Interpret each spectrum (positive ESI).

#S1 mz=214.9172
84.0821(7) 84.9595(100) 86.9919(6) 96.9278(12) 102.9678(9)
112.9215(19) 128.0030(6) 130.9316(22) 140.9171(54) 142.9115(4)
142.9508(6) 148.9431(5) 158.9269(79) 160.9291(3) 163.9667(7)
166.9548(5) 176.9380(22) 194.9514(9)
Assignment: Likely inorganic or metal-containing ion. (p = 0.80). Observed at 0.2 min.

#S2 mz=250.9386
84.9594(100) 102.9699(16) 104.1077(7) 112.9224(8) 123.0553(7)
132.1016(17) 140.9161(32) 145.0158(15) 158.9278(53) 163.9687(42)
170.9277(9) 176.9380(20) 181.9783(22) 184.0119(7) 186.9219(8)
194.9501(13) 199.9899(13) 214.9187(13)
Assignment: Likely inorganic or metal-containing ion. (p = 0.80). Observed at 0.2 min.

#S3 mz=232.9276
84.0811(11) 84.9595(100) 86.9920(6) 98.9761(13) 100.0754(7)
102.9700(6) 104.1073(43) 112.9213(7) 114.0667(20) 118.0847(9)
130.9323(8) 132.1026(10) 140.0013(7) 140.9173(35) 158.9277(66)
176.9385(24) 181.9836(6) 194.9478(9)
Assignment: Likely inorganic or metal-containing ion. (p = 0.80). Observed at 0.2 min.

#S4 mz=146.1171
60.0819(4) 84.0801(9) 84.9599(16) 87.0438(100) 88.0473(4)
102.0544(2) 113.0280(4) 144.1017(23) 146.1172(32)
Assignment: Tentatively Acetylcholine, CC(=O)OCC[N+](C)(C)C (C7H16NO2, [M]+). (p = 0.56). Observed at 0.3 min.
Annotated peaks: 146.1172 = precursor; 87.0438 = C4H7O2+ (loss of C3H9N); 84.0801 = C5H10N+ (loss of C2H6O2)
Structure candidates for C7H16NO2 [M]+, most likely first: Acetylcholine, CC(=O)OCC[N+](C)(C)C (0.56); Deoxycarnitine, C[N+](C)(C)CCCC(=O)O (0.09); not listed (0.35)

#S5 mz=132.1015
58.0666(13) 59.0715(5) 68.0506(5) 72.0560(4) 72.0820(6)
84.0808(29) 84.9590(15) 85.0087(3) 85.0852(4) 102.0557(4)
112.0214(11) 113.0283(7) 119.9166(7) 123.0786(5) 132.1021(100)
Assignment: Composition C6H14NO2+; not identified further. A better scan would help confirm this. Observed at 0.3 min.

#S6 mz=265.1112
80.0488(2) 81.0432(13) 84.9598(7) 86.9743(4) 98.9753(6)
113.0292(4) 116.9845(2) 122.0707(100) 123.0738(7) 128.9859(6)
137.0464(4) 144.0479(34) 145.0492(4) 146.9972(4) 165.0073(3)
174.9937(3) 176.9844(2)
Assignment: Composition C12H17N4OS+; not identified further. Likely class: Diazines. A better scan would help confirm this. (p = 0.94). Observed at 0.3 min.
Annotated peaks: 144.0479 = C6H10NOS+; 137.0464 = C5H5N4O+; 122.0707 = C6H8N3+

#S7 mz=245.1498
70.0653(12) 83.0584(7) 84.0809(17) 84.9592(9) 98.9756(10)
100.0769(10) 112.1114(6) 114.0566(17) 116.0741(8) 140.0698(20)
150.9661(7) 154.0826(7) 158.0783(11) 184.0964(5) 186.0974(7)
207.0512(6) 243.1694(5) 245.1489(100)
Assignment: Composition C11H21N2O4+; not identified further. A better scan would help confirm this. Observed at 0.4 min.

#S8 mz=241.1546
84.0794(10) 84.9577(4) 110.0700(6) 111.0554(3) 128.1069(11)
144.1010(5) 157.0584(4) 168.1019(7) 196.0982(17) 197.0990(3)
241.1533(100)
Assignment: Tentative composition C12H21N2O3+. A better scan would help confirm this. Observed at 0.7 min.

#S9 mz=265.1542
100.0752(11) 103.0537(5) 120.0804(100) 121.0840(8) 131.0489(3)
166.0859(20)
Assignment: Tentatively 2-(5-aminopentanoylamino)-3-phenylpropanoic acid, NCCCCC(=O)NC(Cc1ccccc1)C(=O)O or a related isomer (C14H20N2O3, [M+H]+). Likely class: Carboxylic acids and derivatives. (p = 0.52). Observed at 1.2 min.
Annotated peaks: 166.0859 = C9H12NO2+ (loss of C5H9NO); 120.0804 = C8H10N+; 103.0537 = C8H7+; 100.0752 = C5H10NO+
Structure candidates for C14H20N2O3 [M+H]+, most likely first: 2-(5-aminopentanoylamino)-3-phenylpropanoic acid, NCCCCC(=O)NC(Cc1ccccc1)C(=O)O (0.24); 2-(4-aminopentanoylamino)-3-phenylpropanoic acid, CC(N)CCC(=O)NC(Cc1ccccc1)C(=O)O (0.11); 2-[(4-amino-2-methylbutanoyl)amino]-3-phenylpropanoic acid, CC(CCN)C(=O)NC(Cc1ccccc1)C(=O)O (0.04); not listed (0.61)

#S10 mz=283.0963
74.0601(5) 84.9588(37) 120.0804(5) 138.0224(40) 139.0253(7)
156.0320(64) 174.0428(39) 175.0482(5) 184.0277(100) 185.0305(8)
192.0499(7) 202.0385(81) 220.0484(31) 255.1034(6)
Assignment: Probably not a sample metabolite as such: calcium adduct ion, CaC11H19N2O4+. (p = 0.78). Observed at 1.2 min.

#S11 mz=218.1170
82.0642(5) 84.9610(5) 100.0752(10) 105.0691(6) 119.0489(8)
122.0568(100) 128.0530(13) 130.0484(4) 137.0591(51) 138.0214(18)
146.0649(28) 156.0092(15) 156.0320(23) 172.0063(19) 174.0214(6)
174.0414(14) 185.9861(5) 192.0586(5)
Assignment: Small ions: 105.0691 C8H9+, 82.0642 C5H8N+. Observed at 1.4 min.

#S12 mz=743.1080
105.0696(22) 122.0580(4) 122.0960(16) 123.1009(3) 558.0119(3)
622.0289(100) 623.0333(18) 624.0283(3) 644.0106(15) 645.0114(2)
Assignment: Small ions: 122.0960 C8H12N+, 105.0696 C8H9+. Observed at 1.6 min.

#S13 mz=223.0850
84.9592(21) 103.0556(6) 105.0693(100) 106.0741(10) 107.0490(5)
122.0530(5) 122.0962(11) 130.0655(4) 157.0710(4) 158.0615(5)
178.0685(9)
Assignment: Tentative composition C14H11N2O+. Observed at 1.6 min.

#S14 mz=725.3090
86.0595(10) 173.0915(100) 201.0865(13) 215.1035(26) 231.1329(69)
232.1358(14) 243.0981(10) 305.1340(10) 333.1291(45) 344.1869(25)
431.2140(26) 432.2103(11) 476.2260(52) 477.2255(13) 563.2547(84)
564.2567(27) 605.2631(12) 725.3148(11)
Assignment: Tentative composition C29H49N4O17+. (p = 0.71). Observed at 2.8 min.
Annotated peaks: 725.3148 = precursor; 563.2547 = C23H39N4O12+; 477.2255 = C17H37N2O13+; 476.2260 = C22H36O11+•; 431.2140 = C18H31N4O8+; 333.1291 = C13H21N2O8+; 305.1340 = C12H21N2O7+; 243.0981 = C10H15N2O5+; 231.1329 = C10H19N2O4+; 215.1035 = C12H13N3O+•; 201.0865 = C8H13N2O4+; 173.0915 = C7H13N2O3+; 86.0595 = C4H8NO+

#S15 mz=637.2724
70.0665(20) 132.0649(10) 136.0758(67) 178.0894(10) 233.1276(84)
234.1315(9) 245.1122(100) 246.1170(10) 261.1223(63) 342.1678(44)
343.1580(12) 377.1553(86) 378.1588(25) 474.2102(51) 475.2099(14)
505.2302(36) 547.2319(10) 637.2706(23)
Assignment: Likely formula C29H40N4O12 ([M+H]+, ion C29H41N4O12+). Likely class: Carboxylic acids and derivatives. (p = 0.74). Observed at 2.9 min.
Annotated peaks: 637.2706 = precursor; 505.2302 = C24H33N4O8+; 475.2099 = C27H29N3O5+•; 474.2102 = C25H32NO8+; 377.1553 = C15H25N2O9+; 342.1678 = C20H24NO4+; 261.1223 = C14H17N2O3+; 245.1122 = C10H17N2O5+; 233.1276 = C13H17N2O2+; 136.0758 = C8H10NO+; 132.0649 = C5H10NO3+

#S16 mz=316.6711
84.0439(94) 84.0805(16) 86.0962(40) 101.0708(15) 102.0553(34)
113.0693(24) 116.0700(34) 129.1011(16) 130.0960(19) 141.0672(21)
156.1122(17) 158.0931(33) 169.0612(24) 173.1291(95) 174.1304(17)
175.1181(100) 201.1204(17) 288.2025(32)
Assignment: Small ions: 116.0700 C5H10NO2+, 102.0553 C4H8NO2+, 101.0708 C4H9N2O+, 86.0962 C5H12N+, 84.0805 C5H10N+, 84.0439 C4H6NO+. Observed at 2.9 min.

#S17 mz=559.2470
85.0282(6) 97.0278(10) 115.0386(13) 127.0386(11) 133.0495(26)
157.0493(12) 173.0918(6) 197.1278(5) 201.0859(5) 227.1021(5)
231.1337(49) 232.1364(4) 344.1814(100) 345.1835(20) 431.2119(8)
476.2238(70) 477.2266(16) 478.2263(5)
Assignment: Small ions: 115.0386 C5H7O3+, 85.0282 C4H5O2+. Observed at 2.9 min.

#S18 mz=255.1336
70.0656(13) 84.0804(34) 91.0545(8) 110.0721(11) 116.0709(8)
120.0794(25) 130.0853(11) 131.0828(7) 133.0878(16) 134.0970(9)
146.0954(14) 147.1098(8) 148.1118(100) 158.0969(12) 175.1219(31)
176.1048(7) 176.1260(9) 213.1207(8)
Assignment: Likely formula C12H18N2O4 ([M+H]+, ion C12H19N2O4+). (p = 0.85). Observed at 3.0 min.
Annotated peaks: 175.1219 = C11H15N2+ (loss of CH4O4); 158.0969 = C11H12N+ (loss of CH7NO4); 148.1118 = C10H14N+; 146.0954 = C10H12N+; 134.0970 = C9H12N+; 133.0878 = C9H11N+•; 130.0853 = C6H12NO2+; 120.0794 = C8H10N+; 116.0709 = C5H10NO2+; 91.0545 = C7H7+; 84.0804 = C5H10N+; 70.0656 = C4H8N+
Structure candidates for C12H18N2O4 [M+H]+, most likely first: pyrraline, NC(CCCCn1c(C=O)ccc1CO)C(=O)O (0.30); not listed (0.70)

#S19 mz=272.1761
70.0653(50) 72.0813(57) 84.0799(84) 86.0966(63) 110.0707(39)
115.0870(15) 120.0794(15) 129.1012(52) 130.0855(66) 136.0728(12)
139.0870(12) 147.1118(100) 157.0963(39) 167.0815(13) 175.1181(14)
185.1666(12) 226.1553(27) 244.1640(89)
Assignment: Small ions: 139.0870 C7H11N2O+, 115.0870 C5H11N2O+, 86.0966 C5H12N+, 84.0799 C5H10N+, 72.0813 C4H10N+, 70.0653 C4H8N+. Observed at 3.0 min.

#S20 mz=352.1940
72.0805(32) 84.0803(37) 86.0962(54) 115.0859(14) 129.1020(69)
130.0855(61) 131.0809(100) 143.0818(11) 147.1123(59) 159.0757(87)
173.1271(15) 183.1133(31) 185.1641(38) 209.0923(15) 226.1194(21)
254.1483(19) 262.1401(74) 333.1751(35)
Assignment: Small ions: 159.0757 C6H11N2O3+, 147.1123 C6H15N2O2+, 131.0809 C5H11N2O2+, 115.0859 C5H11N2O+, 86.0962 C5H12N+, 84.0803 C5H10N+, 72.0805 C4H10N+. Observed at 3.0 min.

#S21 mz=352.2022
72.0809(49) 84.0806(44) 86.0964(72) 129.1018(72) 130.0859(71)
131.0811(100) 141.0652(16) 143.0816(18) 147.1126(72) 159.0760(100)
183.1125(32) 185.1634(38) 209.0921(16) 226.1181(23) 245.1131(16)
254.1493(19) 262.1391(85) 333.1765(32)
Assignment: Small ions: 141.0652 C6H9N2O2+, 86.0964 C5H12N+, 84.0806 C5H10N+, 72.0809 C4H10N+. Observed at 3.0 min.

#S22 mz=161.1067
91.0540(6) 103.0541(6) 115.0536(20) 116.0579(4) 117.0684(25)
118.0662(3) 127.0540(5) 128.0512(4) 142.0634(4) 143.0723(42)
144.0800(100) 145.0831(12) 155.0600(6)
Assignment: Likely Tryptamine, NCCc1c[nH]c2ccccc12 (C10H12N2, [M+H]+). Likely class: Indoles and derivatives. (p = 0.83). Observed at 3.0 min.
Annotated peaks: 144.0800 = C10H10N+ (loss of NH3); 143.0723 = C10H9N+•; 115.0536 = C9H7+ (loss of CH6N2); 103.0541 = C8H7+ (loss of C2H6N2); 91.0540 = C7H7+ (loss of C3H6N2)
Structure candidates for C10H12N2 [M+H]+, most likely first: Tryptamine, NCCc1c[nH]c2ccccc12 (0.83); not listed (0.17)

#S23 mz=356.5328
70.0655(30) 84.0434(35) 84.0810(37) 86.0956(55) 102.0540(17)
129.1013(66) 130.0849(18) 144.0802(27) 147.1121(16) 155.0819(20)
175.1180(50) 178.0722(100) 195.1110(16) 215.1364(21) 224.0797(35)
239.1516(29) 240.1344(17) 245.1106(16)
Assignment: Small ions: 147.1121 C6H15N2O2+, 144.0802 C10H10N+, 102.0540 C4H8NO2+, 86.0956 C5H12N+, 84.0810 C5H10N+, 84.0434 C4H6NO+, 70.0655 C4H8N+. Observed at 3.0 min.

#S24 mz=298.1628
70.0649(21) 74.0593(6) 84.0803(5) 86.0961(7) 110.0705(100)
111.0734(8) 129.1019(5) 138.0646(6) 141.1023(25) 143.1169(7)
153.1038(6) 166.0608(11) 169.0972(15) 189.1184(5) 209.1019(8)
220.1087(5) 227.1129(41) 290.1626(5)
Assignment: Small ions: 141.1023 C7H13N2O+, 110.0705 C5H8N3+, 86.0961 C5H12N+, 84.0803 C5H10N+, 74.0593 C3H8NO+, 70.0649 C4H8N+. Observed at 3.0 min.

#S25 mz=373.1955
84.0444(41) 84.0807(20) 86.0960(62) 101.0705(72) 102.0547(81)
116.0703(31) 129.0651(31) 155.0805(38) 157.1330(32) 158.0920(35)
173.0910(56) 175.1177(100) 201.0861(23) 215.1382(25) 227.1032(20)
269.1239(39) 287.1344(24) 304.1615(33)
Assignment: Small ions: 173.0910 C7H13N2O3+, 129.0651 C5H9N2O2+, 116.0703 C5H10NO2+, 102.0547 C4H8NO2+, 101.0705 C4H9N2O+, 86.0960 C5H12N+, 84.0807 C5H10N+, 84.0444 C4H6NO+. Observed at 3.1 min.

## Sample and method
Organism: Acinonyx jubatus
Mass spectrometer: maXis
Treatment: diet change to new meat diet
Health: healthy
Method: C18 positive ESI maXis
Material: feces
Project: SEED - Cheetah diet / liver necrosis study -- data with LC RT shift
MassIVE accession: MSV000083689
